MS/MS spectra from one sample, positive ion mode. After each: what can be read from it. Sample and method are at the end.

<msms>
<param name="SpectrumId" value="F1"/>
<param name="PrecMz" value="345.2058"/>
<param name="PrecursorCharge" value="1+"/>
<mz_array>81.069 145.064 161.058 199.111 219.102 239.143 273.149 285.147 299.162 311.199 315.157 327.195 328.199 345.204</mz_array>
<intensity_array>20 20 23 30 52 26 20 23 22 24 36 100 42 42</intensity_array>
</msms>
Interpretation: Ion formula C21H29O4+; adduct and structure open. Elutes at 6.0 min.

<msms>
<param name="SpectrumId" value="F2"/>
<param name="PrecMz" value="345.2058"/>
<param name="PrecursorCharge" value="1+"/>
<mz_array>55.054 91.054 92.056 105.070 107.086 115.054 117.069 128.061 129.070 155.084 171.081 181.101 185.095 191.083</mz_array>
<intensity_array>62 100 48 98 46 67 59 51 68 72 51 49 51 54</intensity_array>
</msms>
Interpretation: Ion formula C21H29O4+; adduct and structure open. Elutes at 6.0 min.

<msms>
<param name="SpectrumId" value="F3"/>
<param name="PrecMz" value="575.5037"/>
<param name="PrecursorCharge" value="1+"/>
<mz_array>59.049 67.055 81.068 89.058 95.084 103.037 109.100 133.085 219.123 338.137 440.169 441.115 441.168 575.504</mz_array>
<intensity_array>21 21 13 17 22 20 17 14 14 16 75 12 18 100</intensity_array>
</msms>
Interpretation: Best ion formula, uncertain: C37H67O4+. This scan alone may not settle the call. Much of the strong signal is not assigned to this ion. Elutes at 6.0 min.

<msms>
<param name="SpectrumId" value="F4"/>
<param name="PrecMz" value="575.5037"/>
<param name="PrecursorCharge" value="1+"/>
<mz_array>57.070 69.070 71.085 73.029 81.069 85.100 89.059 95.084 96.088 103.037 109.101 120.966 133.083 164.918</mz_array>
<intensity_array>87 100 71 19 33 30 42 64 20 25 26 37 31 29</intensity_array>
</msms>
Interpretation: Best ion formula, uncertain: C37H67O4+. Elutes at 6.0 min.

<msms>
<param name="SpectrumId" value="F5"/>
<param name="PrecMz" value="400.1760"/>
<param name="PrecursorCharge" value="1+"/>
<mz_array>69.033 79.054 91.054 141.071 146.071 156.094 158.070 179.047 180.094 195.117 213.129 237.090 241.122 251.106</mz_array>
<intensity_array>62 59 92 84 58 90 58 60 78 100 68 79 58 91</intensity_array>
<annotation>"C4H5O+" "C6H7+" "C7H7+" "C11H9+" "" "C12H12+•" "" "" "C14H12+•" "C15H15+" "" "C16H13O2+ loss of C6H13NO4" "C16H17O2+ loss of C6H9NO4" "C17H15O2+ loss of C5H11NO4"</annotation>
</msms>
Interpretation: Best ion formula, uncertain: C22H26NO6+. Elutes at 6.1 min.

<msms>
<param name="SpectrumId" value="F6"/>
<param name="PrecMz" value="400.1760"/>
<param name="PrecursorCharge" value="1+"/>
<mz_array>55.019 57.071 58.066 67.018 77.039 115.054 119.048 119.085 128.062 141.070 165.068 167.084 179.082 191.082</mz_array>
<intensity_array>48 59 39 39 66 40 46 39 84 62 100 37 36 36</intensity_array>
<annotation>"C3H3O+" "" "C3H8N+" "C4H3O+" "C6H5+" "C9H7+" "C8H7O+" "C9H11+" "C10H8+•" "C11H9+" "" "" "" ""</annotation>
</msms>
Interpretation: Best ion formula, uncertain: C22H26NO6+. This scan alone may not settle the call. Elutes at 6.1 min.
Possible structures for C22H25NO6 [M+H]+ (probability): AK-Toxin II, CC(=O)NC(Cc1ccccc1)C(=O)OC(C=CC=CC=CC(=O)O)C1(C)CO1 0.11 | O=C(NCCC(O)C(O)c1ccccc1C1(C(=O)O)CC1)OCc1ccccc1 0.04 | O=C(NCCC(O)C(O)c1cccc(C2(C(=O)O)CC2)c1)OCc1ccccc1 0.03 | none of these 0.82

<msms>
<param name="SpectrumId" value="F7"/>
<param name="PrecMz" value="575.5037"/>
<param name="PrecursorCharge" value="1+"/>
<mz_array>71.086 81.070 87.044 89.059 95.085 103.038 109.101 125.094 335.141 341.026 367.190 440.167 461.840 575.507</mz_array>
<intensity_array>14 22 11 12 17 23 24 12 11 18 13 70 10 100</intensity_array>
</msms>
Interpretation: Best ion formula, uncertain: C37H67O4+. Elutes at 6.1 min.

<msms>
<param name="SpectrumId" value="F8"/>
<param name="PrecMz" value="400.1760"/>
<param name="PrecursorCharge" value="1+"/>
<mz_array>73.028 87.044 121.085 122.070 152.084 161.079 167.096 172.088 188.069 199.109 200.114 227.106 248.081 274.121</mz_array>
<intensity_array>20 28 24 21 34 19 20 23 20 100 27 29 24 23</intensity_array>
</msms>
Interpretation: Best ion formula, uncertain: C22H26NO6+. This scan alone may not settle the call. Elutes at 6.1 min.

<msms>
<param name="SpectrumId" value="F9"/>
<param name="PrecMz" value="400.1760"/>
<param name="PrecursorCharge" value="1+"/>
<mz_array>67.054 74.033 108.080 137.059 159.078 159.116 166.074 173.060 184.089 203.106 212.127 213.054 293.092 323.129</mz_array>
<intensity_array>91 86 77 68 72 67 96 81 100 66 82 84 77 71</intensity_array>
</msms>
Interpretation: Best ion formula, uncertain: C22H26NO6+. Elutes at 6.1 min.

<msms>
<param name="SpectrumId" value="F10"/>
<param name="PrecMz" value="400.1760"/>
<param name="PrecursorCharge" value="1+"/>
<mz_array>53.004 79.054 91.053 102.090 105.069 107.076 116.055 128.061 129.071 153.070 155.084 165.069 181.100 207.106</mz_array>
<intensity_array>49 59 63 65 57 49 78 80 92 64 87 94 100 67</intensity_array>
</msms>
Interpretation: Best ion formula, uncertain: C22H26NO6+. Elutes at 6.1 min.

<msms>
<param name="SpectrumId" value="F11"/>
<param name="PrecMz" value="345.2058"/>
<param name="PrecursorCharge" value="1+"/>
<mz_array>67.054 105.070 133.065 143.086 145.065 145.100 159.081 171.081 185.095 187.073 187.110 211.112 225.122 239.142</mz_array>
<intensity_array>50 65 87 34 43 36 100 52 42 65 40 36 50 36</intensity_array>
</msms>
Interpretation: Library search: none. No formula scored well. Fragments with one fitting formula: 143.086 C11H11+, 105.070 C8H9+, 67.054 C5H7+. Elutes at 6.1 min.

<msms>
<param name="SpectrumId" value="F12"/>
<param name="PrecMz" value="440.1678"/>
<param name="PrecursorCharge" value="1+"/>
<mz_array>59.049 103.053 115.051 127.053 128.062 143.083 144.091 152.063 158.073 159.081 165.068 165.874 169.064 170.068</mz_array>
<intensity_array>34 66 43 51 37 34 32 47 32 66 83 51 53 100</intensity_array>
<annotation>"C3H7O+" "" "" "" "C10H8+•" "" "" "" "C11H10O+•" "C11H11O+" "" "" "C12H9O+" ""</annotation>
</msms>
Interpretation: Best ion formula, uncertain: C22H27NNaO7+. This scan alone may not settle the call. Elutes at 6.1 min.

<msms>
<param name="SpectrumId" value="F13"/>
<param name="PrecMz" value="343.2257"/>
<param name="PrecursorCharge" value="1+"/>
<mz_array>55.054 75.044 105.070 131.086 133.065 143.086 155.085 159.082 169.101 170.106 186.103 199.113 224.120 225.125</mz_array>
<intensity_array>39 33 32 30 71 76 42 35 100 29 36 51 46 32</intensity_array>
<annotation>"C4H7+" "C3H7O2+" "C8H9+" "C10H11+" "C9H9O+" "C11H11+" "C12H11+ loss of C10H20O3" "" "C13H13+ loss of C9H18O3" "" "" "" "C16H16O+•" ""</annotation>
</msms>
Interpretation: Best ion formula, uncertain: C22H31O3+. This scan alone may not settle the call. Elutes at 6.1 min.

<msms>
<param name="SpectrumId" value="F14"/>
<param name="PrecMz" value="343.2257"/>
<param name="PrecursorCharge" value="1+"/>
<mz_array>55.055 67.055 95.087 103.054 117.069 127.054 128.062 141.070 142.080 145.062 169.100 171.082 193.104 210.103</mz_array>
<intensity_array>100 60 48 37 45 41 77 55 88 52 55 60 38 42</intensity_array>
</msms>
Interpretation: Ion formula C22H31O3+; adduct and structure open. This scan alone may not settle the call. Elutes at 6.1 min.

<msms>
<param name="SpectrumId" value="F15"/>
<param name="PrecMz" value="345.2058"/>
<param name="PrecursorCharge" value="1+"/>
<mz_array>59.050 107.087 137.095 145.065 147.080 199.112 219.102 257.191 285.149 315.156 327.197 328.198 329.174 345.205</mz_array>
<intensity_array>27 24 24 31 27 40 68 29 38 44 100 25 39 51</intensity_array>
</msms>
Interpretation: Best ion formula, uncertain: C21H29O4+. Elutes at 6.1 min.

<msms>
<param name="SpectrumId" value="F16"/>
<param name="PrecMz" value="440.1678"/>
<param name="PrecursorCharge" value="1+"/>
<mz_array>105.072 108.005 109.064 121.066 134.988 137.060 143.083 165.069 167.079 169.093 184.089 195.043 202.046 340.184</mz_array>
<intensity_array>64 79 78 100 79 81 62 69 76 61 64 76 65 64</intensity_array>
<annotation>"" "C3H3NNaO2+" "" "" "" "C8H9O2+" "" "C13H9+" "" "" "C13H12O+•" "" "" ""</annotation>
</msms>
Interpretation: Best ion formula, uncertain: C22H27NNaO7+. This scan alone may not settle the call. Elutes at 6.1 min.

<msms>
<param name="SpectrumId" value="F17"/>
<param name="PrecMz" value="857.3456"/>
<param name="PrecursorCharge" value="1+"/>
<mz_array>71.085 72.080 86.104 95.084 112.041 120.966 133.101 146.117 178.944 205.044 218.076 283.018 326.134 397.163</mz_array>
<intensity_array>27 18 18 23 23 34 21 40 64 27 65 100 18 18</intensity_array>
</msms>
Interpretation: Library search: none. No formula scored well. Fragments with one fitting formula: 146.117 C7H16NO2+, 71.085 C5H11+. Elutes at 6.2 min.

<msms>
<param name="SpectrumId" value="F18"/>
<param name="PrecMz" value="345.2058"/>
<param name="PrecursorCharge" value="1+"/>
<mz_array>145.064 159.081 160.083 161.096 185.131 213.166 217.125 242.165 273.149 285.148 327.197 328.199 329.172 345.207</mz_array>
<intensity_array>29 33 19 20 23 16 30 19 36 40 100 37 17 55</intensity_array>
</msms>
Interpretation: Ion formula C21H29O4+; adduct and structure open. Elutes at 6.2 min.

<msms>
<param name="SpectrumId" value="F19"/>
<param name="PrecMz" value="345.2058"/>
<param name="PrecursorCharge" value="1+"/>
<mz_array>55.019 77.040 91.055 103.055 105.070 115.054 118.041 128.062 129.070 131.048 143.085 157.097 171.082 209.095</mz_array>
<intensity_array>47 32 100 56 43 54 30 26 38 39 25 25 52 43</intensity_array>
<annotation>"" "" "C7H7+" "C8H7+" "C8H9+" "C9H7+" "C8H6O+•" "C10H8+•" "C10H9+" "" "C11H11+" "" "" ""</annotation>
</msms>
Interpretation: Best ion formula, uncertain: C21H29O4+. Elutes at 6.2 min.

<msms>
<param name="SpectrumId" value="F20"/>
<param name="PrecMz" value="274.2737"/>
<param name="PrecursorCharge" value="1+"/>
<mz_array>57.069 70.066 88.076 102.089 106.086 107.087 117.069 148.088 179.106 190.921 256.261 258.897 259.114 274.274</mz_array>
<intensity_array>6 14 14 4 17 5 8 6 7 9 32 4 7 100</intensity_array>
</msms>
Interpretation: Ion formula C16H36NO2+; adduct and structure open. Elutes at 6.2 min.

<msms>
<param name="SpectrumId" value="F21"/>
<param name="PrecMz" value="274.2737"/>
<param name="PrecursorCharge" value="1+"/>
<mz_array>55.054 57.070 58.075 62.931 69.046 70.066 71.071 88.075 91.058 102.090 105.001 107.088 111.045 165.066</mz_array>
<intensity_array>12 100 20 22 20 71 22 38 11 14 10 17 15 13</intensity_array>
<annotation>"C4H7+" "C4H9+" "" "" "" "C4H8N+" "" "C4H10NO+ loss of C12H26O" "" "" "" "" "" ""</annotation>
</msms>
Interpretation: Ion formula C16H36NO2+; adduct and structure open. This scan alone may not settle the call. Elutes at 6.2 min.
Possible structures (probability): Palmitic acid, CCCCCCCCCCCCCCCC(=O)O as [M+NH4]+ 0.30 | Lauryldiethanolamine, CCCCCCCCCCCCN(CCO)CCO as [M+H]+ 0.11 | none of these 0.59

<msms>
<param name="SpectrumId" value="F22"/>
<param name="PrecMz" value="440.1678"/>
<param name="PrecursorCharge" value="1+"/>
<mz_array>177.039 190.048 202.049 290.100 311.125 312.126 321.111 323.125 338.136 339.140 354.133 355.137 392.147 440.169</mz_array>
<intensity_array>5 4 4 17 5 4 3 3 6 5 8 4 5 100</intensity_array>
<annotation>"C6H9O6+" "C8H9NNaO3+" "" "C13H17NNaO5+ loss of C9H10O2" "C17H20NaO4+ loss of C5H7NO3" "" "C18H18NaO4+ loss of C4H9NO3" "C18H20NaO4+ loss of C4H7NO3" "C18H21NNaO4+ loss of C4H6O3" "" "C20H20NO5+ loss of C2H7NaO2" "" "C21H23NNaO5+ loss of CH4O2" "precursor"</annotation>
</msms>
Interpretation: Best ion formula, uncertain: C22H27NNaO7+. This scan alone may not settle the call. Elutes at 6.2 min.

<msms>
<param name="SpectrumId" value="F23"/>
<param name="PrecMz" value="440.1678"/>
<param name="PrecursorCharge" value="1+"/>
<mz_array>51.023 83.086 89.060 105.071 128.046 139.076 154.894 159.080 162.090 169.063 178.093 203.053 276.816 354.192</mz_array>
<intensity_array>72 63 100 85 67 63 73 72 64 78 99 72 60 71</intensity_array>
<annotation>"C4H3+" "C6H11+" "C4H9O2+" "C8H9+" "" "C8H11O2+" "" "C11H11O+" "C8H13NNaO+" "" "" "C6H12NaO6+" "" ""</annotation>
</msms>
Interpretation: Best ion formula, uncertain: C22H27NNaO7+. This scan alone may not settle the call. Elutes at 6.2 min.

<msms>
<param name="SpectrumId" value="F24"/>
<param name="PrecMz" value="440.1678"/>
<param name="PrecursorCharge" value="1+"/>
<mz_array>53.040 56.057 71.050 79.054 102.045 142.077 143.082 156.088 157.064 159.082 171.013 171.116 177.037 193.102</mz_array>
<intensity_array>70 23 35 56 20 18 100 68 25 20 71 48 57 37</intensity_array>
<annotation>"" "" "C4H7O+" "C6H7+" "" "C11H10+•" "" "" "C11H9O+" "" "" "C13H15+" "C4H10NaO6+" "C15H13+"</annotation>
</msms>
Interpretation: Best ion formula, uncertain: C22H27NNaO7+. This scan alone may not settle the call. Elutes at 6.2 min.

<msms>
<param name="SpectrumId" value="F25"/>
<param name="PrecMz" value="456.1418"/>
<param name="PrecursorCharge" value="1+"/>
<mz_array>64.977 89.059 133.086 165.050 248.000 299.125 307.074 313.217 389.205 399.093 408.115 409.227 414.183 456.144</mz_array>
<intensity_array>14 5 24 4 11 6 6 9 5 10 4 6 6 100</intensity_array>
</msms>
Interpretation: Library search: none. No formula scored well. Fragments with one fitting formula: 133.086 C6H13O3+, 89.059 C4H9O2+. Possible markers: 133.086 (polyethylene glycol unit), 89.059 (polyethylene glycol unit). Elutes at 6.2 min.

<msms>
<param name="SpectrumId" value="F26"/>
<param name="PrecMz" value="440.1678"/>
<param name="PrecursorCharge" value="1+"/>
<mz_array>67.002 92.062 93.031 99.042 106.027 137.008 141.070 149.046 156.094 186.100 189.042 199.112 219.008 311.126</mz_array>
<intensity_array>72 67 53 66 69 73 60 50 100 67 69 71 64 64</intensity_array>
<annotation>"H3O4+" "C7H8+•" "C4H6NaO+" "C3H8NaO2+" "C4H5NNaO+" "C3H5O6+" "C11H9+" "C8H7NO2+•" "C12H12+•" "" "C10H7NO3+•" "C14H15O+" "" "C17H20NaO4+ loss of C5H7NO3"</annotation>
</msms>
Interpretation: Best ion formula, uncertain: C22H27NNaO7+. This scan alone may not settle the call. Elutes at 6.2 min.

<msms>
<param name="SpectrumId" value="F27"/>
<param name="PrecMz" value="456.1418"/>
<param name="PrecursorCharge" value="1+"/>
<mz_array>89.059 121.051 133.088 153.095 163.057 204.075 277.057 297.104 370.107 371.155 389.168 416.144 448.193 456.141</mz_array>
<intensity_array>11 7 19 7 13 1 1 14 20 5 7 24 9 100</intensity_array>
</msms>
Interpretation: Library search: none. No formula scored well. Fragments with one fitting formula: 121.051 C5H5N4+, 89.059 C4H9O2+. Possible markers: 89.059 (polyethylene glycol unit). Elutes at 6.2 min.

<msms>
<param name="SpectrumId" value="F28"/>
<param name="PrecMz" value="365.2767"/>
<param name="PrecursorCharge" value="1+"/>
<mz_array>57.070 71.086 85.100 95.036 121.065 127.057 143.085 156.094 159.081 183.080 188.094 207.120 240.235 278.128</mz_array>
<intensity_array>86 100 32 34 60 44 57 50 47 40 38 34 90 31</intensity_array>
<annotation>"C4H9+" "C5H11+" "C6H13+" "C5H5NO+•" "C8H9O+" "" "C11H11+" "C12H12+•" "C11H11O+" "" "" "" "" ""</annotation>
</msms>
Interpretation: [M+Na]+ of C19H38N2O3; probably Lauramidopropyl betaine, CCCCCCCCCCCC(=O)NCCC[N+](C)(C)CC(=O)[O-] or a near isomer. This scan alone may not settle the call. Elutes at 6.2 min.
Possible structures for C19H38N2O3 [M+Na]+ (probability): Lauramidopropyl betaine, CCCCCCCCCCCC(=O)NCCC[N+](C)(C)CC(=O)[O-] 0.84 | none of these 0.16

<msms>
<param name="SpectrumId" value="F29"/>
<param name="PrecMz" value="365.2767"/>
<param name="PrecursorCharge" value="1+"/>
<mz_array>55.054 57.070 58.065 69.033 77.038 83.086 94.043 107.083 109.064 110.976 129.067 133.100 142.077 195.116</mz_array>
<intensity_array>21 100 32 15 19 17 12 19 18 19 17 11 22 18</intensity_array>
<annotation>"C4H7+" "C4H9+" "C3H8N+" "C4H5O+" "C6H5+" "C6H11+" "" "" "C7H9O+" "" "" "C10H13+" "C11H10+•" ""</annotation>
</msms>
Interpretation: [M+Na]+ of C19H38N2O3; a weak lead is Lauramidopropyl betaine, CCCCCCCCCCCC(=O)NCCC[N+](C)(C)CC(=O)[O-] or something close to it. This scan alone may not settle the call. Elutes at 6.2 min.
Possible structures for C19H38N2O3 [M+Na]+ (probability): Lauramidopropyl betaine, CCCCCCCCCCCC(=O)NCCC[N+](C)(C)CC(=O)[O-] 0.58 | none of these 0.42

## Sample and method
Sample origin: Tolypocladium inflatum
Instrument: 6545 Q-TOF LC/MS
Study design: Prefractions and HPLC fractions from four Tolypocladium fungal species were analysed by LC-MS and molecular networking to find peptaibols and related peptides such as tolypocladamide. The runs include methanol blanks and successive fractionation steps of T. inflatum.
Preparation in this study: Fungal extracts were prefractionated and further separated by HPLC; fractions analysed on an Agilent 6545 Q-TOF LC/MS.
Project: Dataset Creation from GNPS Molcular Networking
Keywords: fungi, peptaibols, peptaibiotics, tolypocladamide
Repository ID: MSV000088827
